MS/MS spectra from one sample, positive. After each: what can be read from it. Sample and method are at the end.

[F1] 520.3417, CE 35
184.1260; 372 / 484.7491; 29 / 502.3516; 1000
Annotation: Ion formula probably C26H51NO7P+. A better scan would help confirm this. Some main peaks are unassigned, so the spectrum may be mixed. Eluted at 39.9 min.

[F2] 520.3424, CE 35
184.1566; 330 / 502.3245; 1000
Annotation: Tentatively the lipid LPC 18:2 (C26H50NO7P, [M+H]+). A better scan would help confirm this. Estimated probability 0.67. Eluted at 39.8 min.
Fragment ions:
502.3245 C26H49NO6P+ (loss of H2O)

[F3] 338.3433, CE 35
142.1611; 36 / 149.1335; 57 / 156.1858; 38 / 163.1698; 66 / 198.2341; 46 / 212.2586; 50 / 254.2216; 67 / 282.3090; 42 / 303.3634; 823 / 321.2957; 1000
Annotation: Ion formula probably C22H44NO+. A better scan would help confirm this. Some main peaks are unassigned, so the spectrum may be mixed. Eluted at 40.9 min.

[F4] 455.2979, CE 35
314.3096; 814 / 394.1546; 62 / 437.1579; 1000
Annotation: Ion formula probably C21H45NO7P+. What was isolated is the M+1 isotope of that ion. Eluted at 40.0 min.

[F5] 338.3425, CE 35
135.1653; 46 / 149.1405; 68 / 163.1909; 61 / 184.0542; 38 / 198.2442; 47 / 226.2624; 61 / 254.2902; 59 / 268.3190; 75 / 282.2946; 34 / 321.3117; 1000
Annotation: Composition C22H44NO+; not identified further. A better scan would help confirm this. Eluted at 40.6 min.

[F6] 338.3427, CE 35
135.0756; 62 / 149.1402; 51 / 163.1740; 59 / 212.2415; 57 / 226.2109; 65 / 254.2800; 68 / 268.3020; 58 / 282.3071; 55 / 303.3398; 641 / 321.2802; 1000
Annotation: Composition C22H44NO+; not identified further. A better scan would help confirm this. Some main peaks are unassigned, so the spectrum may be mixed. Eluted at 40.8 min.

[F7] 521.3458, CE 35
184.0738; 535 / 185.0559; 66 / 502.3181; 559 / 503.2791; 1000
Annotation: Ion formula probably C26H51NO7P+. What was isolated is the M+1 isotope of that ion. Eluted at 39.8 min.

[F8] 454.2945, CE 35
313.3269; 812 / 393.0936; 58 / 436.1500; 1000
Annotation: Ion formula probably C21H45NO7P+. A better scan would help confirm this. Some main peaks are unassigned, so the spectrum may be mixed. Eluted at 40.1 min.

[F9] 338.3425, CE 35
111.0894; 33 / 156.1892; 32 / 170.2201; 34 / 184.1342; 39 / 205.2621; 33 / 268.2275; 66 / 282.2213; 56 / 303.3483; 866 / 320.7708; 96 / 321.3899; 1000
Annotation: Composition C22H44NO+; not identified further. A better scan would help confirm this. Some main peaks are unassigned, so the spectrum may be mixed. Eluted at 40.8 min.

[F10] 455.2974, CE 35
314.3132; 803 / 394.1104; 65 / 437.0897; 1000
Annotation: Ion formula probably C21H45NO7P+. What was isolated is the M+1 isotope of that ion. Eluted at 39.9 min.

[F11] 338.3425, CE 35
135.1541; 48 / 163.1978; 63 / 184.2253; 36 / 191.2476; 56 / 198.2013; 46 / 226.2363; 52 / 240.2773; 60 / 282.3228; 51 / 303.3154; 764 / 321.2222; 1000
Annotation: Composition C22H44NO+; not identified further. A better scan would help confirm this. Some main peaks are unassigned, so the spectrum may be mixed. Eluted at 40.7 min.

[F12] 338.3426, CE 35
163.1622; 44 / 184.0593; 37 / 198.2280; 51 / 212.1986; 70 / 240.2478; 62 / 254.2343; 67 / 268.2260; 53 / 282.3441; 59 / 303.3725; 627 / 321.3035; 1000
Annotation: Composition C22H44NO+; not identified further. A better scan would help confirm this. Eluted at 40.5 min.

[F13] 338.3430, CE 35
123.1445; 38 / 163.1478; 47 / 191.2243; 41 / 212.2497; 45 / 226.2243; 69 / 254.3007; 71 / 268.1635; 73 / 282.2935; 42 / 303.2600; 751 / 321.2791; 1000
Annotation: Composition C22H44NO+; not identified further. A better scan would help confirm this. Some main peaks are unassigned, so the spectrum may be mixed. Eluted at 40.7 min.

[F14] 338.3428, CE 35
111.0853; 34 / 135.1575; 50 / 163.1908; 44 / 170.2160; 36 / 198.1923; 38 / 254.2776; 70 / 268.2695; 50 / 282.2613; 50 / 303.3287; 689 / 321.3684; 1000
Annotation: Ion formula probably C22H44NO+. A better scan would help confirm this. Some main peaks are unassigned, so the spectrum may be mixed. Eluted at 40.9 min.

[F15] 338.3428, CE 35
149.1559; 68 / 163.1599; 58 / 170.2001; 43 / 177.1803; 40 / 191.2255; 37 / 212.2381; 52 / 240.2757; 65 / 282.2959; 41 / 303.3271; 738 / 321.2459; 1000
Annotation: Composition C22H44NO+; not identified further. A better scan would help confirm this. Some main peaks are unassigned, so the spectrum may be mixed. Eluted at 40.5 min.

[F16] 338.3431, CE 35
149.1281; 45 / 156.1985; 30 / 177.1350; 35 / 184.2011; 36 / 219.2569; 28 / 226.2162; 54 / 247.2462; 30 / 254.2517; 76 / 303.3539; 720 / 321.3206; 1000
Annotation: Composition C22H44NO+; not identified further. A better scan would help confirm this. Eluted at 40.8 min.

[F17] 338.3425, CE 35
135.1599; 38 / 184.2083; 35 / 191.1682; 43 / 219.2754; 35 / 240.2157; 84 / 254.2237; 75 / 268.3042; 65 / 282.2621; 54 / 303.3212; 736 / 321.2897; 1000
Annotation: Ion formula probably C22H44NO+. A better scan would help confirm this. Some main peaks are unassigned, so the spectrum may be mixed. Eluted at 41.0 min.

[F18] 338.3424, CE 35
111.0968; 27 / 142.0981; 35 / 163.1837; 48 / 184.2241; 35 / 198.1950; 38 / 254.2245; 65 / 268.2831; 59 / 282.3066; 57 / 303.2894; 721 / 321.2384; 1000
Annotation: Composition C22H44NO+; not identified further. A better scan would help confirm this. Some main peaks are unassigned, so the spectrum may be mixed. Eluted at 40.8 min.

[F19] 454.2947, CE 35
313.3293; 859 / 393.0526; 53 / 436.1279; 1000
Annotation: Ion formula probably C21H45NO7P+. A better scan would help confirm this. Some main peaks are unassigned, so the spectrum may be mixed. Eluted at 39.9 min.

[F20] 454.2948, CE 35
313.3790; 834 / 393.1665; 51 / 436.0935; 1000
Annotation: Ion formula probably C21H45NO7P+. A better scan would help confirm this. Some main peaks are unassigned, so the spectrum may be mixed. Eluted at 40.1 min.

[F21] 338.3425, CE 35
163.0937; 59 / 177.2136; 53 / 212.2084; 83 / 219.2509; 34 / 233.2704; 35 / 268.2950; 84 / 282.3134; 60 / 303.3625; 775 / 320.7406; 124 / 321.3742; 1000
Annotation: Composition C22H44NO+; not identified further. A better scan would help confirm this. Some main peaks are unassigned, so the spectrum may be mixed. Eluted at 40.7 min.

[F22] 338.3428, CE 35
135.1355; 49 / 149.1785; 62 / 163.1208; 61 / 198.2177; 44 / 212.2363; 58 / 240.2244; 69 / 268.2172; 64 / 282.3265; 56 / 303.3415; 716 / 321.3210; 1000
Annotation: Composition C22H44NO+; not identified further. A better scan would help confirm this. Eluted at 40.5 min.

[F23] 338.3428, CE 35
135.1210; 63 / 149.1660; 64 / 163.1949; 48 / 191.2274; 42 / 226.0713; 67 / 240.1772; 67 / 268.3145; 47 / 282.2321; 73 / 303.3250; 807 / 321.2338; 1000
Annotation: Composition C22H44NO+; not identified further. A better scan would help confirm this. Some main peaks are unassigned, so the spectrum may be mixed. Eluted at 40.7 min.

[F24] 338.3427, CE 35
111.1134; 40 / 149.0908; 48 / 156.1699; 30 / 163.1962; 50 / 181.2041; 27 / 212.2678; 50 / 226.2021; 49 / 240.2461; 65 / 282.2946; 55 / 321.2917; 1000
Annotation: Ion formula probably C22H44NO+. A better scan would help confirm this. Some main peaks are unassigned, so the spectrum may be mixed. Eluted at 40.9 min.

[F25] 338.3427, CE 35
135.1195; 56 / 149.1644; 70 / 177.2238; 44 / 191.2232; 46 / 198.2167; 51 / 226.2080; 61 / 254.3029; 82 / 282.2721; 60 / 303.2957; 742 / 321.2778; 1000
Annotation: Ion formula probably C22H44NO+. A better scan would help confirm this. Some main peaks are unassigned, so the spectrum may be mixed. Eluted at 41.0 min.

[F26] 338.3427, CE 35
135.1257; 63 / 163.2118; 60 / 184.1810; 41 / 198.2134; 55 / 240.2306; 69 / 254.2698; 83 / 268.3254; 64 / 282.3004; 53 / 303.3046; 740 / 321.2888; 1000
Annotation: Composition C22H44NO+; not identified further. A better scan would help confirm this. Some main peaks are unassigned, so the spectrum may be mixed. Eluted at 40.6 min.

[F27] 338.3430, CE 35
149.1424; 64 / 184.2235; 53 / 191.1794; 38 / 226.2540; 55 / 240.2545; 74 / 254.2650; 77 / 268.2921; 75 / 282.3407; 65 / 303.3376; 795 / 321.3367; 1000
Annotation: Composition C22H44NO+; not identified further. A better scan would help confirm this. Estimated probability 0.96. Eluted at 40.4 min.
Fragment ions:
226.2540 C15H32N+

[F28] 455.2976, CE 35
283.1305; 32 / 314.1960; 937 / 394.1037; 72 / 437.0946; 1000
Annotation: Ion formula probably C21H45NO7P+. What was isolated is the M+1 isotope of that ion. Eluted at 40.0 min.

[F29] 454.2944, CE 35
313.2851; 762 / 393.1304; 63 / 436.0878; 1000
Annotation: Ion formula probably C21H45NO7P+. A better scan would help confirm this. Some main peaks are unassigned, so the spectrum may be mixed. Eluted at 39.9 min.

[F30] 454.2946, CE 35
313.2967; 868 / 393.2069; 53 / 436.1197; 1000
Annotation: Ion formula probably C21H45NO7P+. A better scan would help confirm this. Some main peaks are unassigned, so the spectrum may be mixed. Eluted at 40.0 min.

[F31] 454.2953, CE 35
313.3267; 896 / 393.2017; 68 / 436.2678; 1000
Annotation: Ion formula probably C21H45NO7P+. A better scan would help confirm this. Some main peaks are unassigned, so the spectrum may be mixed. Eluted at 39.9 min.

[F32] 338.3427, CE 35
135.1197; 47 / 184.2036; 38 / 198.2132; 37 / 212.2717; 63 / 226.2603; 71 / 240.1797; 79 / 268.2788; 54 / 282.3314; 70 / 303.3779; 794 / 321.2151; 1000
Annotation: Composition C22H44NO+; not identified further. A better scan would help confirm this. Some main peaks are unassigned, so the spectrum may be mixed. Eluted at 40.5 min.

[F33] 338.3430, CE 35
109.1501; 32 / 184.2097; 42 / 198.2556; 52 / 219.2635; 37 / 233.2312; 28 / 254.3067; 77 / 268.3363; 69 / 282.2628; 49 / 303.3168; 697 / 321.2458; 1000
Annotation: Composition C22H44NO+; not identified further. A better scan would help confirm this. Some main peaks are unassigned, so the spectrum may be mixed. Eluted at 40.6 min.

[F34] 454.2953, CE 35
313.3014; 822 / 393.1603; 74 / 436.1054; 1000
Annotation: Ion formula probably C21H45NO7P+. A better scan would help confirm this. Some main peaks are unassigned, so the spectrum may be mixed. Eluted at 39.8 min.

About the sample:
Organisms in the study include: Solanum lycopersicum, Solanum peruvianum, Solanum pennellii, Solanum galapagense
Instrument: LTQ-FT (Thermo Fisher Scientific)
Sample metadata: cultivar: LA0716; tissue: fruit; organism: Solanum pennellii
Dataset: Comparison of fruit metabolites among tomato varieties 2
